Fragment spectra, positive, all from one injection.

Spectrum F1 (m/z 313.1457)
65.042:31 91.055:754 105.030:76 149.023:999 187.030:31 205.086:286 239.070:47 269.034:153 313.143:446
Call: Likely Benzyl butyl phthalate, CCCCOC(=O)c1ccccc1C(=O)OCc1ccccc1 or a close isomer (C19H20O4, [M+H]+). Class: Benzene and substituted derivatives. Estimated probability 0.81. Observed at 16.1 min.
Fragment ions: 91.055 C7H7+; 149.023 C8H5O3+; 205.086 C12H13O3+; 239.070 C15H11O3+; 313.143 C19H21O4+ precursor
Possible structures for C19H20O4 [M+H]+ (probability): Benzyl butyl phthalate, CCCCOC(=O)c1ccccc1C(=O)OCc1ccccc1 (0.45); other (0.55)

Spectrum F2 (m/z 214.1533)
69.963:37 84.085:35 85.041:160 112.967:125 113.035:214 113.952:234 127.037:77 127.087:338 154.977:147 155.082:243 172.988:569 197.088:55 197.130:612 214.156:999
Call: C10H20N3O2+; most likely C10H19N3O2 as [M+H]+. No structure assigned. Estimated probability 0.83. Observed at 16.3 min.
Fragment ions: 113.035 C4H5N2O2+; 127.087 C6H11N2O+; 155.082 C7H11N2O2+; 197.130 C10H17N2O2+; 214.156 C10H20N3O2+ precursor

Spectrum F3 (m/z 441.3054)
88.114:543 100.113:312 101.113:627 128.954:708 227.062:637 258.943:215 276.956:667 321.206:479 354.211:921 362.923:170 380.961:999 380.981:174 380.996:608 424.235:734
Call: Small ions: 100.113 C6H14N+. Observed at 16.4 min.

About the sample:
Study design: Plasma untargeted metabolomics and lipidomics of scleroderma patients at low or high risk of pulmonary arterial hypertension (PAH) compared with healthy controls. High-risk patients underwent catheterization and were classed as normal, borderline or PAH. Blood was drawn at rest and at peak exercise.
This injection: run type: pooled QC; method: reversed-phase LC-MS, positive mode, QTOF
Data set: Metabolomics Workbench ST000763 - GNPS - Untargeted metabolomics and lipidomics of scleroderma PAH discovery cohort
